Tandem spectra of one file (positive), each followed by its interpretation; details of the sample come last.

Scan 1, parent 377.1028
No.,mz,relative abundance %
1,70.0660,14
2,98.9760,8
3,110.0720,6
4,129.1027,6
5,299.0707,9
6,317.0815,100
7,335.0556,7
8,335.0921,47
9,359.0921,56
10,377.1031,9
Neutral losses: H2O to 359.0921, C2H2O to 335.0921, C2H4O2 to 317.0815. Low-mass fragments fit 129.1027 C6H13N2O+, 110.0720 C5H8N3+. No formula scored well. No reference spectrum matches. Observed at 5.3 min.

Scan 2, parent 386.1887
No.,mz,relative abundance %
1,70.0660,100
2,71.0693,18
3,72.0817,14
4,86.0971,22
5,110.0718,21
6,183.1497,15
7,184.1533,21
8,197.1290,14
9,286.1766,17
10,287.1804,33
Low-mass fragments fit 110.0718 C5H8N3+, 86.0971 C5H12N+. No formula scored well. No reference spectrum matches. Observed at 5.3 min.

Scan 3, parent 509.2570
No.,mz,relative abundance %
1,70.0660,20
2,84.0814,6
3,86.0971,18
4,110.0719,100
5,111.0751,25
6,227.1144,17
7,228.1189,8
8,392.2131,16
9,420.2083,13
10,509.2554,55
Likely formula C22H33N7O7 ([M+H]+, ion C22H34N7O7+). The selected precursor is its M+1 isotope peak. (p = 0.83). Observed at 5.3 min.

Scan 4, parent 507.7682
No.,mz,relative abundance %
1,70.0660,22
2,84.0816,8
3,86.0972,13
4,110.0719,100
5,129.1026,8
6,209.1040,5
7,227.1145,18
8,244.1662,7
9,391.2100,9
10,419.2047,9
Low-mass fragments fit 129.1026 C6H13N2O+, 110.0719 C5H8N3+, 86.0972 C5H12N+, 84.0816 C5H10N+. No formula scored well. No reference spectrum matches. Observed at 5.3 min.

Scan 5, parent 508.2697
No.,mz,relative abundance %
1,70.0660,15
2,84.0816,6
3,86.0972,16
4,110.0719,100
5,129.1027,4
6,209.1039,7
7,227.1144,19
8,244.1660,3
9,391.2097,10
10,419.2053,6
Low-mass fragments fit 110.0719 C5H8N3+, 86.0972 C5H12N+, 84.0816 C5H10N+. No formula scored well. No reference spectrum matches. Observed at 5.4 min.

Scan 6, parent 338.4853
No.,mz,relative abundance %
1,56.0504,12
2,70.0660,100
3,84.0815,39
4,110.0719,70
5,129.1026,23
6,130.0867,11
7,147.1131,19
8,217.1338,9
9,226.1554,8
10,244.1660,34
Low-mass fragments fit 130.0867 C6H12NO2+, 129.1026 C6H13N2O+, 110.0719 C5H8N3+, 84.0815 C5H10N+. No formula scored well. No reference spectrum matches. Observed at 5.4 min.

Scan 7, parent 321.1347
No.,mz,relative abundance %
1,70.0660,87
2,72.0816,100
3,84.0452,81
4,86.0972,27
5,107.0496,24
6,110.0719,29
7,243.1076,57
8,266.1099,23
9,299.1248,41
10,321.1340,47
Low-mass fragments fit 110.0719 C5H8N3+, 107.0496 C7H7O+, 86.0972 C5H12N+, 84.0452 C4H6NO+. No formula scored well. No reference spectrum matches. Observed at 5.4 min.

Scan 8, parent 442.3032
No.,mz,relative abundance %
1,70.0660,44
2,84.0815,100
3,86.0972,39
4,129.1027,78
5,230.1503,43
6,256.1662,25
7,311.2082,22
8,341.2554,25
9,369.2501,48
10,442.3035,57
Low-mass fragments fit 129.1027 C6H13N2O+, 86.0972 C5H12N+, 84.0815 C5H10N+. Tentative formulas, best first: C21H40N5O5+ (score 0.66, explains 89%). If right, neutral C21H39N5O5, [M+H]+. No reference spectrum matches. Observed at 5.4 min.

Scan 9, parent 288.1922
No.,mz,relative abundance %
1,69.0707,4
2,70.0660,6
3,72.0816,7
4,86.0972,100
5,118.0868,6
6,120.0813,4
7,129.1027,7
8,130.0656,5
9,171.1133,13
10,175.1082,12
[M+H]+ of C13H25N3O4; a weak lead is Ile-Gly-Val, CCC(C)C(N)C(=O)NCC(=O)NC(C(=O)O)C(C)C or something close to it. Class: Polypeptides. (p = 0.56). Observed at 5.4 min.
Possible structures for C13H25N3O4 [M+H]+ (probability): Ile-Gly-Val, CCC(C)C(N)C(=O)NCC(=O)NC(C(=O)O)C(C)C, p=0.56; Leu-Gly-Val, CC(C)CC(N)C(=O)NCC(=O)NC(C(=O)O)C(C)C, p=0.06; not listed, p=0.38

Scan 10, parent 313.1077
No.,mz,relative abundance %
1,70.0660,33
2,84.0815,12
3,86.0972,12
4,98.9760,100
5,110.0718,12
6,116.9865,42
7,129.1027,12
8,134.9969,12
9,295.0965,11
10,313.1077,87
Neutral losses: H2O to 295.0965. Low-mass fragments fit 129.1027 C6H13N2O+, 110.0718 C5H8N3+, 86.0972 C5H12N+, 84.0815 C5H10N+. No formula scored well. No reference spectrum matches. Observed at 5.4 min.

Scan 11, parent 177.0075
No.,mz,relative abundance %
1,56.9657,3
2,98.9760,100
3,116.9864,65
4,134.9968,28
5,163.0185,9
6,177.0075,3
Probably not a sample metabolite as such: calcium adduct ion, CaC4H9O5+. (p = 0.91). Observed at 5.5 min.

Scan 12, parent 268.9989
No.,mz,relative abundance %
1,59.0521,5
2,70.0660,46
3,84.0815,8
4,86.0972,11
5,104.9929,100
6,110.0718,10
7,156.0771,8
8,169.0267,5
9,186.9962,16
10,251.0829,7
Probably not a sample metabolite as such: salt cluster ion, C6H9O6Na4+. (p = 0.97). Observed at 5.5 min.

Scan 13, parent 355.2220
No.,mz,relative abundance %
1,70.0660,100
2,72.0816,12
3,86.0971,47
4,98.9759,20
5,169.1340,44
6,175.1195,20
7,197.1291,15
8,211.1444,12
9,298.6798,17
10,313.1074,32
Low-mass fragments fit 169.1340 C9H17N2O+, 86.0971 C5H12N+. No formula scored well. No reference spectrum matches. Observed at 5.5 min.

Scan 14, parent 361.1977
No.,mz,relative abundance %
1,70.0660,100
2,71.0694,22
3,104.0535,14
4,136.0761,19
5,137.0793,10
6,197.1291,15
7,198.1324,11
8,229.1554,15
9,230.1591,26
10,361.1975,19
Neutral losses: C5H8O4 to 229.1554. Low-mass fragments fit 136.0761 C8H10NO+. No formula scored well. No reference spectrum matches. Observed at 5.6 min.

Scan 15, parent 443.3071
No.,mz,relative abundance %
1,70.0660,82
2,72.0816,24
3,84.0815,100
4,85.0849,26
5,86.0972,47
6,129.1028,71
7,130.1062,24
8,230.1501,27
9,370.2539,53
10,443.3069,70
Low-mass fragments fit 129.1028 C6H13N2O+, 86.0972 C5H12N+, 84.0815 C5H10N+. No formula scored well. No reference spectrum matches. Observed at 5.6 min.

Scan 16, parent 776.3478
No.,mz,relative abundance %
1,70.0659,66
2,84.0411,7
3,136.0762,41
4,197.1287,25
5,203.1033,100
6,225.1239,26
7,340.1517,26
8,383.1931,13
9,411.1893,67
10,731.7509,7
Likely formula C35H49N7O13 ([M+H]+, ion C35H50N7O13+). Class: Polypeptides. (p = 0.90). Observed at 5.7 min.
Possible structures for C35H49N7O13 [M+H]+ (probability): CC(C)CC(NC(=O)C1CCC(=O)N1)C(=O)NC(CC(=O)O)C(=O)NC(C)C(=O)NC(Cc1ccc(O)cc1)C(=O)N1CCCC1C(=O)NC(CO)C(=O)O (in silico), p=0.13; CCC(C)C(NC(=O)C1CCC(=O)N1)C(=O)NC(CC(=O)O)C(=O)NC(C)C(=O)NC(Cc1ccc(O)cc1)C(=O)N1CCCC1C(=O)NC(CO)C(=O)O (in silico), p=0.05; not listed, p=0.82

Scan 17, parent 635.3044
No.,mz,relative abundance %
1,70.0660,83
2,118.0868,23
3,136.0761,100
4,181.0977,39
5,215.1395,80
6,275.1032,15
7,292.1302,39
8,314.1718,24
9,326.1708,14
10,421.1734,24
Likely formula C29H42N6O10 ([M+H]+, ion C29H43N6O10+). Class: Carboxylic acids and derivatives. A better scan would help confirm this. (p = 0.86). Observed at 5.7 min.
Possible structures for C29H42N6O10 [M+H]+ (probability): CC(C)C(NC(=O)C1CCCN1C(=O)C(CCC(=O)O)NC(=O)C(CCC(N)=O)NC(=O)C(N)Cc1ccc(O)cc1)C(=O)O (in silico), p=0.19; not listed, p=0.81

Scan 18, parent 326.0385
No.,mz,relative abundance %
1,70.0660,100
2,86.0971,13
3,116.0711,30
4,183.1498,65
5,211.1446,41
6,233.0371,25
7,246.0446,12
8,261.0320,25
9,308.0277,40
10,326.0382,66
Neutral losses: H2O to 308.0277. [M+H]+ of C11H11N5O3S2; best candidate, uncertain: Urothion, CSc1c(C(O)CO)sc2nc3nc(N)[nH]c(=O)c3nc12. (p = 0.61). Observed at 5.8 min.
Possible structures for C11H11N5O3S2 [M+H]+ (probability): Urothion, CSc1c(C(O)CO)sc2nc3nc(N)[nH]c(=O)c3nc12, p=0.61; not listed, p=0.39

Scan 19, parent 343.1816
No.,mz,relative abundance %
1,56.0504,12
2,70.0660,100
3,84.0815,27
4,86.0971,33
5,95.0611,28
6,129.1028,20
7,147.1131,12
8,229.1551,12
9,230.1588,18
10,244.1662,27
Low-mass fragments fit 147.1131 C6H15N2O2+, 129.1028 C6H13N2O+, 95.0611 C5H7N2+, 86.0971 C5H12N+, 84.0815 C5H10N+. No formula scored well. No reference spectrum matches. Observed at 5.8 min.

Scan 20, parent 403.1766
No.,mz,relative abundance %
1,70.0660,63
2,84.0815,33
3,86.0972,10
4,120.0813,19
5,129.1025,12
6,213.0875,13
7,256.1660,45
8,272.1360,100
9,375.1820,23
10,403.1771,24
Neutral losses: CO to 375.1820. Low-mass fragments fit 129.1025 C6H13N2O+, 120.0813 C8H10N+, 86.0972 C5H12N+, 84.0815 C5H10N+. No formula scored well. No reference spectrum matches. Observed at 5.8 min.

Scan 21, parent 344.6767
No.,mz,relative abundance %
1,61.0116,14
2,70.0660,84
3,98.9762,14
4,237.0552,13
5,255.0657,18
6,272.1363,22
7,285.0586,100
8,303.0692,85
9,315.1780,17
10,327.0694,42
No formula scored well. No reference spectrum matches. Observed at 5.8 min.

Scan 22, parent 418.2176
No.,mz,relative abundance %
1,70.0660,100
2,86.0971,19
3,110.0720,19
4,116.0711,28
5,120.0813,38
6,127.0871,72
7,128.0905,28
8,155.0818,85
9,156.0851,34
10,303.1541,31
Likely formula C21H28N4O5 ([M+H]+, ion C21H29N4O5+). Class: Polypeptides. The selected precursor is its M+1 isotope peak. (p = 0.92). Observed at 5.9 min.

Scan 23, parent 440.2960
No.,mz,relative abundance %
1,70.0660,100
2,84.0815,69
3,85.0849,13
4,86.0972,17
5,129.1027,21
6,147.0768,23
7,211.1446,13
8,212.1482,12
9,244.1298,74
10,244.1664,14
Likely formula C22H38N4O5 ([M+H]+, ion C22H39N4O5+). The selected precursor is its M+1 isotope peak. (p = 0.93). Observed at 6.0 min.

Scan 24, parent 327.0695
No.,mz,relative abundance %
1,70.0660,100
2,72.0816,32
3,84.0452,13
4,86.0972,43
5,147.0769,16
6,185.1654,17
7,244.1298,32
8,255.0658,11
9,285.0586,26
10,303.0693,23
Neutral losses: C2H2O to 285.0586. Low-mass fragments fit 147.0769 C5H11N2O3+, 86.0972 C5H12N+, 84.0452 C4H6NO+. No formula scored well. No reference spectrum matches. Observed at 6.0 min.

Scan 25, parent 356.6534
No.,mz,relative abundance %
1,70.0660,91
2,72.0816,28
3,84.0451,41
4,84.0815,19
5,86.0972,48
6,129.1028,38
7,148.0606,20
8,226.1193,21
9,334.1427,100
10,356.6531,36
Low-mass fragments fit 129.1028 C6H13N2O+, 86.0972 C5H12N+, 84.0815 C5H10N+, 84.0451 C4H6NO+. No formula scored well. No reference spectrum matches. Observed at 6.0 min.

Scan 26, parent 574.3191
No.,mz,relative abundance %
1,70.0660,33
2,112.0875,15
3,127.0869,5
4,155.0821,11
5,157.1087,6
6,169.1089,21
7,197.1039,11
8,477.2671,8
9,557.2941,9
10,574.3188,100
Neutral losses: NH3 to 557.2941. Likely formula C27H40N8O6 ([M+H]+, ion C27H41N8O6+). The selected precursor is its M+1 isotope peak. (p = 0.74). Observed at 6.0 min.

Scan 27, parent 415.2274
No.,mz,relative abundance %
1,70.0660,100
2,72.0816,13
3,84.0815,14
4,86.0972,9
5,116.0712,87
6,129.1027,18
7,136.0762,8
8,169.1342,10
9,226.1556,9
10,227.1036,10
Low-mass fragments fit 169.1342 C9H17N2O+, 136.0762 C8H10NO+, 129.1027 C6H13N2O+, 116.0712 C5H10NO2+, 86.0972 C5H12N+, 84.0815 C5H10N+. No formula scored well. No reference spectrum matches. Observed at 6.0 min.

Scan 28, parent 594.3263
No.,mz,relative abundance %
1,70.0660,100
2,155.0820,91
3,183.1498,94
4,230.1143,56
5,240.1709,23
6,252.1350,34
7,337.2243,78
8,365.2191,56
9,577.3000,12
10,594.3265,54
Neutral losses: NH3 to 577.3000. [M+H]+ of C27H43N7O8; a weak lead is CCC(C)C(NC(=O)C1CCCN1C(=O)CNC(=O)C1CCCN1)C(=O)N1CCCC1C(=O)NC(CC(N)=O)C(=O)O or something close to it. (p = 0.55). Observed at 6.1 min.
Possible structures for C27H43N7O8 [M+H]+ (probability): CCC(C)C(NC(=O)C1CCCN1C(=O)CNC(=O)C1CCCN1)C(=O)N1CCCC1C(=O)NC(CC(N)=O)C(=O)O, p=0.55; CC(C)CC(NC(=O)C1CCCN1C(=O)CNC(=O)C1CCCN1)C(=O)N1CCCC1C(=O)NC(CC(N)=O)C(=O)O (in silico), p=0.04; not listed, p=0.41

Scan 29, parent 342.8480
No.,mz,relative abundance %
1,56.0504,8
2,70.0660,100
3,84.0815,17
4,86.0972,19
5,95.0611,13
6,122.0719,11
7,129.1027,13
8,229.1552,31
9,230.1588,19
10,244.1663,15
Low-mass fragments fit 129.1027 C6H13N2O+, 122.0719 C6H8N3+, 95.0611 C5H7N2+, 86.0972 C5H12N+, 84.0815 C5H10N+. No formula scored well. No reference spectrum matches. Observed at 6.1 min.

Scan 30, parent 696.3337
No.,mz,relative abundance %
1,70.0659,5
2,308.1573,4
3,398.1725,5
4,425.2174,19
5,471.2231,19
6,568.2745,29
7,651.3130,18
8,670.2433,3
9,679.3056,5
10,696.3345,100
Neutral losses: CH3NO to 651.3130. [M+Na]+ of C32H47N7O9; a weak lead is CC(N)C(=O)NC(C(=O)N1CCCC1C(=O)NC(Cc1ccc(O)cc1)C(=O)N1CCCC1C(=O)NC(CCC(N)=O)C(=O)O)C(C)C or something close to it. (p = 0.51). Observed at 6.1 min.
Possible structures for C32H47N7O9 [M+Na]+ (probability): CC(N)C(=O)NC(C(=O)N1CCCC1C(=O)NC(Cc1ccc(O)cc1)C(=O)N1CCCC1C(=O)NC(CCC(N)=O)C(=O)O)C(C)C, p=0.43; CC(=O)NCCCCC(N)C(=O)N1CCCC1C(=O)NC(Cc1ccc(O)cc1)C(=O)N1CCCC1C(=O)NC(CCC(N)=O)C(=O)O (in silico), p=0.05; not listed, p=0.52

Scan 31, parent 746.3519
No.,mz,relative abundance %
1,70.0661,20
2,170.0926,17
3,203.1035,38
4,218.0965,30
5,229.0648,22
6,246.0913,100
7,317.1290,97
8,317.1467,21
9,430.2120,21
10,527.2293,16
Ion formula probably C30H52N9O11S+. (p = 0.64). Observed at 6.1 min.

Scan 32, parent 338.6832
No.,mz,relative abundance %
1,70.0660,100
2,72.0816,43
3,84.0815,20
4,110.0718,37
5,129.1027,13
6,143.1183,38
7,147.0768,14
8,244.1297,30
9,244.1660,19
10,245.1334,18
Low-mass fragments fit 129.1027 C6H13N2O+, 110.0718 C5H8N3+, 84.0815 C5H10N+. No formula scored well. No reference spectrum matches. Observed at 6.1 min.

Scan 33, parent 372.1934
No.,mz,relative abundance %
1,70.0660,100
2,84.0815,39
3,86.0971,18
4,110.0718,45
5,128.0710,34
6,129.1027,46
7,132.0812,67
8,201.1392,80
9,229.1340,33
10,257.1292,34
Likely formula C20H25N3O4 ([M+H]+, ion C20H26N3O4+). Class: Carboxylic acids and derivatives. (p = 0.82). Observed at 6.1 min.
Possible structures for C20H25N3O4 [M+H]+ (probability): O=C(O)C1CCCN1C(=O)C(Cc1ccccc1)N1CN2CCCC2C1=O (in silico), p=0.10; not listed, p=0.90

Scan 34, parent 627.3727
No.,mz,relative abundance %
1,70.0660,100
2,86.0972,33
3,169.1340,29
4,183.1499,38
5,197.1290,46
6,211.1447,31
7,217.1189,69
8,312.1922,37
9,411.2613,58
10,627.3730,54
[M+H]+ of C29H50N6O9; a weak lead is CCC(C)C(NC(=O)C1CCCN1C(=O)C(N)C(C)C)C(=O)NC(C(=O)N1CCCC1C(=O)NC(C(=O)O)C(C)O)C(C)O or something close to it. Class: Polypeptides. (p = 0.52). Observed at 6.1 min.
Possible structures for C29H50N6O9 [M+H]+ (probability): CCC(C)C(NC(=O)C1CCCN1C(=O)C(N)C(C)C)C(=O)NC(C(=O)N1CCCC1C(=O)NC(C(=O)O)C(C)O)C(C)O, p=0.12; CC(C)CC(NC(=O)C1CCCN1C(=O)C(N)C(C)C)C(=O)NC(C(=O)N1CCCC1C(=O)NC(C(=O)O)C(C)O)C(C)O (in silico), p=0.03; not listed, p=0.85

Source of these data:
Species: Pseudomonas putida
Acquired on: Q Exactive
Preparation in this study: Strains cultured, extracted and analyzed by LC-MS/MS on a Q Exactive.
Strain: 16YSM-E48
Data set: Tiny Earth JGI strains Batch 1
Tags: Tiny Earth, JGI, Antibiotic Discovery
